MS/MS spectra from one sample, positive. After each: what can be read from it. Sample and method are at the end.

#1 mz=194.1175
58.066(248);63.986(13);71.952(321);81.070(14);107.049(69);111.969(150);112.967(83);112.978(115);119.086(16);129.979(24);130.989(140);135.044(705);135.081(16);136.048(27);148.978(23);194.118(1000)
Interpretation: Ion C11H16NO2+, likely [M]+ of C11H16NO2; structure open. Estimated probability 0.81. Eluted at 243 s.
Chance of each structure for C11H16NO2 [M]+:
  (4-carboxyphenyl)methyl-trimethylazanium, C[N+](C)(C)Cc1ccc(C(=O)O)cc1: 0.48
  (3-carboxyphenyl)methyl-trimethylazanium, C[N+](C)(C)Cc1cccc(C(=O)O)c1: 0.03
  other: 0.49
Assigned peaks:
  m/z 58.066 C3H8N+
  m/z 107.049 C7H7O+ (loss of C4H9NO)
  m/z 135.044 C8H7O2+ (loss of C3H9N)
  m/z 194.118 C11H16NO2+ (precursor)

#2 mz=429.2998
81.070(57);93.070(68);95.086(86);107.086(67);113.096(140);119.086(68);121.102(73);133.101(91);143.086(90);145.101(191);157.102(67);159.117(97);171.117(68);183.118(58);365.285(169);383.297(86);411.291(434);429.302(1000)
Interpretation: Ion C27H41O4+, likely [M+H]+ of C27H40O4; structure open. Estimated probability 0.70. Eluted at 245 s.
Chance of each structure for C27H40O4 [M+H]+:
  17(20)-Dehydrocryptogenin, CC(C(=O)CCC(C)CO)=C1C(=O)CC2C3CC=C4CC(O)CCC4(C)C3CCC12C: 0.17
  other: 0.83
Assigned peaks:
  m/z 81.070 C6H9+
  m/z 93.070 C7H9+
  m/z 95.086 C7H11+
  m/z 107.086 C8H11+
  m/z 113.096 C7H13O+
  m/z 119.086 C9H11+
  m/z 121.102 C9H13+
  m/z 133.101 C10H13+
  m/z 143.086 C11H11+
  m/z 145.101 C11H13+
  m/z 159.117 C12H15+
  m/z 171.117 C13H15+
  m/z 365.285 C26H37O+ (loss of CH2O2 + H2O)
  m/z 429.302 C27H41O4+ (precursor)

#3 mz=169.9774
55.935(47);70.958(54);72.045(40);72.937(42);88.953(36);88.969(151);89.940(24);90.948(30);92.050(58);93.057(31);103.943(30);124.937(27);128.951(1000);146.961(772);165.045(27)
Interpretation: Likely inorganic or metal-containing ion. Estimated probability 0.80. Eluted at 246 s.

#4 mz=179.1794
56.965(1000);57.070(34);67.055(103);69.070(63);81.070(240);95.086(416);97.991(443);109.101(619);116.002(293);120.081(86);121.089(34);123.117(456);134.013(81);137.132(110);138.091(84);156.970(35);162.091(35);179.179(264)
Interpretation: The ion is C13H23+. Estimated probability 0.94. Eluted at 249 s.
Assigned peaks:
  m/z 67.055 C5H7+
  m/z 69.070 C5H9+
  m/z 81.070 C6H9+ (loss of C7H14)
  m/z 95.086 C7H11+ (loss of C6H12)
  m/z 109.101 C8H13+ (loss of C5H10)
  m/z 123.117 C9H15+ (loss of C4H8)
  m/z 137.132 C10H17+ (loss of C3H6)
  m/z 179.179 C13H23+ (precursor)

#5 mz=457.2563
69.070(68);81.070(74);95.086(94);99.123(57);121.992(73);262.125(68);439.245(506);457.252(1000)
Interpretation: Precursor loses H2O to 439.245. By mass alone: 95.086 C7H11+, 81.070 C6H9+, 69.070 C5H9+. Formula: undetermined. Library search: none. Eluted at 251 s.

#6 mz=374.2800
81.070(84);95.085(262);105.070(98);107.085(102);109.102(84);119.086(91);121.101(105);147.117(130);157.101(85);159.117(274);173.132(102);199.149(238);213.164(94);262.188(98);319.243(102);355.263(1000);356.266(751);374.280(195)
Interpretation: By mass alone: 159.117 C12H15+, 157.101 C12H13+, 147.117 C11H15+, 121.101 C9H13+, 119.086 C9H11+, 109.102 C8H13+, 107.085 C8H11+, 105.070 C8H9+, 95.085 C7H11+, 81.070 C6H9+. Formula: undetermined. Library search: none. Eluted at 256 s.

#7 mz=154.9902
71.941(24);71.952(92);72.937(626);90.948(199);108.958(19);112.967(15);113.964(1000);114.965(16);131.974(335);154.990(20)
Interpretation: Likely inorganic or metal-containing ion. Estimated probability 0.80. Eluted at 261 s.

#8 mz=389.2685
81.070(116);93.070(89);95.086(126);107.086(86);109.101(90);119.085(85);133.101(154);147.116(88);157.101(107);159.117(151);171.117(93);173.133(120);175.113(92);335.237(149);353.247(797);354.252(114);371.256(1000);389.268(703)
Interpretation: Likely CC(CCC(=O)O)C1CCC2C3C(O)C(O)C4CC(O)CCC4(C)C3CC(O)C12C or a close isomer (C24H40O6, [M+H-2H2O]+). Estimated probability 0.79. Eluted at 263 s.
Chance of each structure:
  3beta,7alpha,12alpha-Trihydroxychol-5-en-24-oic Acid, CC(CCC(=O)O)C1CCC2C3C(O)C=C4CC(O)CCC4(C)C3CC(O)C12C as [M+H-H2O]+: 0.11
  CC(CCC(=O)O)C1CCC2C3C(O)C(O)C4CC(O)CCC4(C)C3CC(O)C12C as [M+H-2H2O]+: 0.05
  CC(CCC(=O)O)C1CCC2C3C(=O)C(O)C4CC(O)CCC4(C)C3CCC12C as [M+H-H2O]+: 0.04
  other: 0.80
Assigned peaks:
  m/z 81.070 C6H9+
  m/z 93.070 C7H9+
  m/z 95.086 C7H11+
  m/z 107.086 C8H11+
  m/z 109.101 C8H13+
  m/z 119.085 C9H11+
  m/z 133.101 C10H13+
  m/z 147.116 C11H15+
  m/z 157.101 C12H13+
  m/z 159.117 C12H15+
  m/z 171.117 C13H15+
  m/z 173.133 C13H17+
  m/z 175.113 C12H15O+
  m/z 335.237 C24H31O+ (loss of 3 H2O)
  m/z 353.247 C24H33O2+ (loss of 2 H2O)
  m/z 371.256 C24H35O3+ (loss of H2O)
  m/z 389.268 C24H37O4+ (precursor)

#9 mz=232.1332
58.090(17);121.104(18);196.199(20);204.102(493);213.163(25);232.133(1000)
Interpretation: Ion C14H18NO2+, likely [M+H]+ of C14H17NO2; structure open. Estimated probability 0.88. Eluted at 268 s.
Assigned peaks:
  m/z 204.102 C12H14NO2+ (loss of C2H4)
  m/z 232.133 C14H18NO2+ (precursor)

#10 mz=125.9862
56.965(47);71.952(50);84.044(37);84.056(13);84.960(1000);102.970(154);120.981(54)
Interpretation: Reads as calcium adduct ion (CaC3H4NO2+). Estimated probability 0.65. Eluted at 269 s.

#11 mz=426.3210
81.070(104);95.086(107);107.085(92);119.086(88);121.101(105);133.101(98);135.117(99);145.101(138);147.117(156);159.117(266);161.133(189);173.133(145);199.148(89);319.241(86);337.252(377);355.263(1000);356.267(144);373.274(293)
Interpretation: [M+NH4]+ of C24H40O5, probably Muricholic acid, CC(CCC(=O)O)C1CCC2C3C(O)C(O)C4CC(O)CCC4(C)C3CCC12C. Estimated probability 0.73. Eluted at 272 s.
Chance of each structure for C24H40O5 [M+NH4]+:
  Muricholic acid, CC(CCC(=O)O)C1CCC2C3C(O)C(O)C4CC(O)CCC4(C)C3CCC12C: 0.73
  CC(CCC(=O)O)C1CCC2C3C(O)CC4CC(O)CCC4(C)C3C(O)CC12C: 0.05
  other: 0.22
Assigned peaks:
  m/z 81.070 C6H9+
  m/z 95.086 C7H11+
  m/z 107.085 C8H11+
  m/z 119.086 C9H11+
  m/z 121.101 C9H13+
  m/z 133.101 C10H13+
  m/z 135.117 C10H15+
  m/z 145.101 C11H13+
  m/z 147.117 C11H15+
  m/z 159.117 C12H15+
  m/z 161.133 C12H17+
  m/z 173.133 C13H17+
  m/z 199.148 C15H19+
  m/z 337.252 C24H33O+ (loss of H11NO4)
  m/z 355.263 C24H35O2+ (loss of H9NO3)
  m/z 373.274 C24H37O3+ (loss of 2 H2O + NH3)

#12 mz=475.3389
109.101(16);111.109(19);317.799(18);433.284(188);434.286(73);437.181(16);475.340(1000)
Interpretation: Tentative composition C29H47O5+. This ion alone may not settle the call. Eluted at 273 s.

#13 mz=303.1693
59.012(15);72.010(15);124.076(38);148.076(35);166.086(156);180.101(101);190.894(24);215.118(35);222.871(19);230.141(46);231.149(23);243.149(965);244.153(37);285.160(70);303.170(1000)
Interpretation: [M+H]+ of C17H22N2O3; a weak lead is CCC1=C(C)C(=O)NC1=Cc1[nH]c(C)c(CCC(=O)O)c1C or something close to it. Likely class: Tetrapyrroles and derivatives. Estimated probability 0.52. Eluted at 274 s.
Chance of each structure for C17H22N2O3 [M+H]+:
  CCC1=C(C)C(=O)NC1=Cc1[nH]c(C)c(CCC(=O)O)c1C: 0.29
  CCC1=C(CC)C(=Cc2[nH]cc(CCC(=O)O)c2C)NC1=O: 0.05
  CCC1=C(C)C(=O)NC1=Cc1cc(C)c(CCCC(=O)O)[nH]1: 0.04
  other: 0.62
Assigned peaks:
  m/z 166.086 C9H12NO2+
  m/z 180.101 C10H14NO2+
  m/z 243.149 C15H19N2O+ (loss of C2H4O2)
  m/z 285.160 C17H21N2O2+ (loss of H2O)
  m/z 303.170 C17H23N2O3+ (precursor)

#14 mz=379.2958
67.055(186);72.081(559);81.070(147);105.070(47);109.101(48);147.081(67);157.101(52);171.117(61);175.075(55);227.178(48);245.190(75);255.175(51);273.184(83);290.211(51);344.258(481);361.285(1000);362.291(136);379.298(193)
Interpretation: Ion C22H39N2O3+, likely [M+H]+ of C22H38N2O3; structure open. Estimated probability 0.89. Eluted at 277 s.
Assigned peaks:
  m/z 67.055 C5H7+
  m/z 72.081 C4H10N+
  m/z 81.070 C6H9+
  m/z 105.070 C8H9+
  m/z 109.101 C8H13+
  m/z 147.081 C10H11O+
  m/z 157.101 C12H13+
  m/z 171.117 C13H15+
  m/z 175.075 C11H11O2+
  m/z 245.190 C17H25O+
  m/z 290.211 C18H28NO2+ (loss of C4H11NO)
  m/z 344.258 C22H34NO2+ (loss of H2O + NH3)
  m/z 361.285 C22H37N2O2+ (loss of H2O)
  m/z 379.298 C22H39N2O3+ (precursor)

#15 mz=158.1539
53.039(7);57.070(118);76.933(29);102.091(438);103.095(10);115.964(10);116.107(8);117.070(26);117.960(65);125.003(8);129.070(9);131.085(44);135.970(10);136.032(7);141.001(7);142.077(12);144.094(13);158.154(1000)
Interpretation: Ion C9H20NO+, likely [M+H]+ of C9H19NO; structure open. A better scan would help confirm this. Estimated probability 0.93. Eluted at 277 s.
Assigned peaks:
  m/z 57.070 C4H9+
  m/z 102.091 C5H12NO+ (loss of C4H8)
  m/z 158.154 C9H20NO+ (precursor)

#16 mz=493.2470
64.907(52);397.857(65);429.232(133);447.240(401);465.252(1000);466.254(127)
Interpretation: Precursor loses CO to 465.252, CH2O2 + H2O to 429.232. Formula: undetermined. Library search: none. Eluted at 281 s.

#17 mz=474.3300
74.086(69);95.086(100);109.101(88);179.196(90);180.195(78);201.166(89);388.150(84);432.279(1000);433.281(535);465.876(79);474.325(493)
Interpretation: Tentative composition C29H45O5+. The selected precursor is its M+1 isotope peak. Eluted at 284 s.

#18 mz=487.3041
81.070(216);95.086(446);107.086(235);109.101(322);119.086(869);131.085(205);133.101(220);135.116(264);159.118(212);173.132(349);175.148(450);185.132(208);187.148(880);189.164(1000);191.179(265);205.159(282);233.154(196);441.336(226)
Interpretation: Tentative composition C27H44NaO6+. This ion alone may not settle the call. Estimated probability 0.71. Eluted at 286 s.
Assigned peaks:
  m/z 81.070 C6H9+
  m/z 95.086 C7H11+
  m/z 107.086 C8H11+
  m/z 109.101 C8H13+
  m/z 119.086 C9H11+
  m/z 131.085 C10H11+
  m/z 133.101 C10H13+
  m/z 135.116 C10H15+
  m/z 173.132 C13H17+
  m/z 175.148 C13H19+
  m/z 185.132 C14H17+
  m/z 187.148 C14H19+
  m/z 189.164 C14H21+
  m/z 191.179 C14H23+
  m/z 205.159 C14H21O+
  m/z 233.154 C15H21O2+

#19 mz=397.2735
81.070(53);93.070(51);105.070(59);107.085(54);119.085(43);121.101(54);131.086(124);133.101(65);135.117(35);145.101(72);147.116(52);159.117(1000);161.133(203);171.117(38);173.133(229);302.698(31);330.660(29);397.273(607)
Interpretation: Tentative composition C26H37O3+. Estimated probability 0.58. Eluted at 288 s.
Assigned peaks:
  m/z 81.070 C6H9+
  m/z 93.070 C7H9+
  m/z 105.070 C8H9+
  m/z 107.085 C8H11+
  m/z 119.085 C9H11+
  m/z 121.101 C9H13+
  m/z 131.086 C10H11+
  m/z 133.101 C10H13+
  m/z 145.101 C11H13+
  m/z 147.116 C11H15+
  m/z 159.117 C12H15+
  m/z 161.133 C12H17+
  m/z 173.133 C13H17+
  m/z 397.273 C26H37O3+ (precursor)

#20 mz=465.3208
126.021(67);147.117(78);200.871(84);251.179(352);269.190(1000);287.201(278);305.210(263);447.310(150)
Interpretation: Ion C27H45O6+, likely [M+H]+ of C27H44O6; structure open. Eluted at 290 s.

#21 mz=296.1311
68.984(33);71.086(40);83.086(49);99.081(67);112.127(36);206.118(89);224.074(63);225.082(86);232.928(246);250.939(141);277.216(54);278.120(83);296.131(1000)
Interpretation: Precursor loses H2O to 278.120. By mass alone: 99.081 C6H11O+, 83.086 C6H11+, 71.086 C5H11+. Formula: undetermined. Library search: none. Eluted at 290 s.

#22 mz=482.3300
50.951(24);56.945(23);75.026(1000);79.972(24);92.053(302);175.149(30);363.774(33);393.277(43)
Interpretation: [M+H]+ of C27H47NO4S; a weak lead is CSCCNC(=O)CCC(C)C1CCC2C3C(O)C(O)C4CC(O)CCC4(C)C3CCC12C or something close to it. A better scan would help confirm this. Estimated probability 0.51. Eluted at 293 s.
Chance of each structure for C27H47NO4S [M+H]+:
  CSCCNC(=O)CCC(C)C1CCC2C3C(O)C(O)C4CC(O)CCC4(C)C3CCC12C: 0.37
  CSCCNC(=O)CCC(C)C1CCC2C3C(O)CC4CC(O)CCC4(C)C3CC(O)C12C: 0.21
  other: 0.42
Assigned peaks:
  m/z 75.026 C3H7S+
  m/z 92.053 C3H10NS+

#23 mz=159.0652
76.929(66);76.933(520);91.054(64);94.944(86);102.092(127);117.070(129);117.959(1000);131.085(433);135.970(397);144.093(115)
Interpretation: Likely inorganic or metal-containing ion. Estimated probability 0.80. Eluted at 294 s.

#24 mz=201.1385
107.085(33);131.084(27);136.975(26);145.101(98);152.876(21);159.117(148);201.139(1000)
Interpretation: Ion C13H17N2+, likely [M+H]+ of C13H16N2; structure open. Estimated probability 0.86. Eluted at 294 s.
Assigned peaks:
  m/z 107.085 C8H11+ (loss of C5H6N2)
  m/z 131.084 C10H11+ (loss of C3H6N2)
  m/z 145.101 C11H13+ (loss of C2H4N2)
  m/z 159.117 C12H15+ (loss of CH2N2)
  m/z 201.139 C13H17N2+ (precursor)

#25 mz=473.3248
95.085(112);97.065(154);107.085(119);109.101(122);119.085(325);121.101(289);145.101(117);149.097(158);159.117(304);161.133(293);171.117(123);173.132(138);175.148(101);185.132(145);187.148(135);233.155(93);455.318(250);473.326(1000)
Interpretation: Ion C29H45O5+, likely [M+H]+ of C29H44O5; structure open. A better scan would help confirm this. Estimated probability 0.84. Eluted at 296 s.
Assigned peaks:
  m/z 95.085 C7H11+
  m/z 97.065 C6H9O+
  m/z 107.085 C8H11+
  m/z 109.101 C8H13+
  m/z 119.085 C9H11+
  m/z 121.101 C9H13+
  m/z 145.101 C11H13+
  m/z 149.097 C10H13O+
  m/z 159.117 C12H15+
  m/z 161.133 C12H17+
  m/z 171.117 C13H15+
  m/z 173.132 C13H17+
  m/z 175.148 C13H19+
  m/z 185.132 C14H17+
  m/z 187.148 C14H19+
  m/z 473.326 C29H45O5+ (precursor)

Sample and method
Organism: Rattus
Instrument: Q Exactive
Preparation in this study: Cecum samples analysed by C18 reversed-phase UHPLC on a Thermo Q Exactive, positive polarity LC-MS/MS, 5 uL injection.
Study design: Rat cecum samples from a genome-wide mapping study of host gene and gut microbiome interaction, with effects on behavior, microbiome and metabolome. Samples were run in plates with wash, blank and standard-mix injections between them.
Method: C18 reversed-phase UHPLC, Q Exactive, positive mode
Material: cecum
Study: SEED - Rat Cecum
MassIVE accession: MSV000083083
